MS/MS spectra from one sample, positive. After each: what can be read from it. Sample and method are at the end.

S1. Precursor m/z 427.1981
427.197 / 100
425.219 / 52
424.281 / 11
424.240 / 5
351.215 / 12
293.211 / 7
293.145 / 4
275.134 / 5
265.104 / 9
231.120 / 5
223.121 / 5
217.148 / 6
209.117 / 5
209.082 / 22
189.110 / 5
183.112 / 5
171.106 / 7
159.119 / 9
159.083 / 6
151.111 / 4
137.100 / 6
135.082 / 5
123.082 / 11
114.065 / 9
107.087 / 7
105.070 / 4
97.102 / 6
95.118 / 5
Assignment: Small ions: 123.082 C8H11O+, 107.087 C8H11+, 97.102 C7H13+. No confident formula. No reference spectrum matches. RT 4.3 min.

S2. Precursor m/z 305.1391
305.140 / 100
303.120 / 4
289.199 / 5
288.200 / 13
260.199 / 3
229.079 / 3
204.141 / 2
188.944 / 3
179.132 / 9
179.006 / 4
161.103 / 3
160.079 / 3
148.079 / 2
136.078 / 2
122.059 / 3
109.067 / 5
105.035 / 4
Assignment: Best ion formula, uncertain: C15H22NaO5+. This scan alone may not settle the call. RT 3.9 min.

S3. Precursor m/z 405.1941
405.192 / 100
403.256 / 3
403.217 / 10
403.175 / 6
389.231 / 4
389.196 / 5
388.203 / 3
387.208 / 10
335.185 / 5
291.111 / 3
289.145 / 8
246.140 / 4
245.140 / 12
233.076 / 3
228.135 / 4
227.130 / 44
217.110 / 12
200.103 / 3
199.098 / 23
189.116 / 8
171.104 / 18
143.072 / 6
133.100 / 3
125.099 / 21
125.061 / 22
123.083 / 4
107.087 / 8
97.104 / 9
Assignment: Small ions: 107.087 C8H11+. Candidate ion formulas, none certain: C22H29O7+ (score 0.16, explains 68%). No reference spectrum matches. RT 4.4 min.

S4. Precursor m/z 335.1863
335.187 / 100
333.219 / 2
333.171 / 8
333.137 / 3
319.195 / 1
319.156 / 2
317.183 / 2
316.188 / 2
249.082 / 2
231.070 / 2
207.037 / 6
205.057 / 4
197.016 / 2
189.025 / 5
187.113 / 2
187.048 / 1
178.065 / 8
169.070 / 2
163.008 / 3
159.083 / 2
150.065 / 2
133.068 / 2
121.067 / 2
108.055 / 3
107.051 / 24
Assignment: Best ion formula, uncertain: C17H28NaO5+. This ion alone may not settle the call. RT 3.9 min.

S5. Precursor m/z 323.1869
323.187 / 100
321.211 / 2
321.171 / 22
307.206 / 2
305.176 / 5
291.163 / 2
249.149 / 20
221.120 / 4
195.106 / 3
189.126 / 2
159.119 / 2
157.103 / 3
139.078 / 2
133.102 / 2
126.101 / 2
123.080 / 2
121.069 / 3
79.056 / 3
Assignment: Best ion formula, uncertain: C16H28NaO5+. This scan alone may not settle the call. (p = 0.69). RT 4.1 min.
Peak assignments: 79.056 C6H7+; 133.102 C10H13+; 157.103 C12H13+; 159.119 C12H15+; 221.120 C13H17O3+; 305.176 C16H26NaO4+; 323.187 C16H28NaO5+ precursor

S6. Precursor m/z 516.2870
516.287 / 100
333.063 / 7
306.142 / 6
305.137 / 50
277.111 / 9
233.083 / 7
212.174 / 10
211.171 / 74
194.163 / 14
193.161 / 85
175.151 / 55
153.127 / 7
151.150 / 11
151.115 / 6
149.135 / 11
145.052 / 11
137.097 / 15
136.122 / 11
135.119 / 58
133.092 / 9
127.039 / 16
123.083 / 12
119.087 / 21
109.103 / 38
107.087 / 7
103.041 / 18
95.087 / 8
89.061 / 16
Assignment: Small ions: 151.150 C11H19+, 107.087 C8H11+, 95.087 C7H11+, 89.061 C4H9O2+. No confident formula. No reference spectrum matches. RT 3.9 min.

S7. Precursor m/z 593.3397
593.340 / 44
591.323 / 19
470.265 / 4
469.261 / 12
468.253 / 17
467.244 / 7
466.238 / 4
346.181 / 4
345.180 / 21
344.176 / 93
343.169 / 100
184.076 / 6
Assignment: C33H45N4O6+; most likely C33H44N4O6 as [M+H]+. No structure assigned. Likely class: Tetrapyrroles and derivatives. This scan alone may not settle the call. (p = 0.81). RT 4.1 min.
Candidates for C33H44N4O6 [M+H]+, with the chance of each: CCC1=C(C)C(=O)NC1CC1=NC(=Cc2[nH]c(CC3NC(=O)C(CC)C3C)c(C)c2CCC(=O)O)C(CCC(=O)O)=C1C (in silico), p=0.10; CCC=C(C)C(Cc1[nH]c(C=C2N=C(CC3NC(=O)C(C)=C3CC)C(C)=C2CCC(=O)O)c(CCC(=O)O)c1C)NC=O, p=0.03; other, p=0.87
Peak assignments: 184.076 C12H10NO+; 344.176 C22H22N3O+; 467.244 C28H35O6+; 469.261 C28H37O6+; 593.340 C33H45N4O6+ precursor

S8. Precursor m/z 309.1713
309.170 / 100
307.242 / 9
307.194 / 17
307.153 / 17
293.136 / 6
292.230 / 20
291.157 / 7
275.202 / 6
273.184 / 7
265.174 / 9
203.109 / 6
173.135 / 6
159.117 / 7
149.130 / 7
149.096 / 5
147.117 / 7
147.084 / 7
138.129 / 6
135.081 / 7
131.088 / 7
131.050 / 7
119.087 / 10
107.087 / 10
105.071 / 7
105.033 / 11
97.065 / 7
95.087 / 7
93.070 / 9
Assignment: Losses from the precursor: C6H10O5 to 147.117. Small ions: 138.129 C9H16N+, 107.087 C8H11+, 95.087 C7H11+. No confident formula. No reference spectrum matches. RT 4.1 min.

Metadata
Organism or sample type: Homo sapiens
Acquired on: maXis
Study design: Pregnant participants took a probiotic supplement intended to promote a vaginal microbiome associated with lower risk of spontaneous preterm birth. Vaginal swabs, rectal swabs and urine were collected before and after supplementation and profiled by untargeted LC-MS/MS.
Material: rectal swab
Method: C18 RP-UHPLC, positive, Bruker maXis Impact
Treatment: after probiotic supplement
Clinical group: pregnant
Title: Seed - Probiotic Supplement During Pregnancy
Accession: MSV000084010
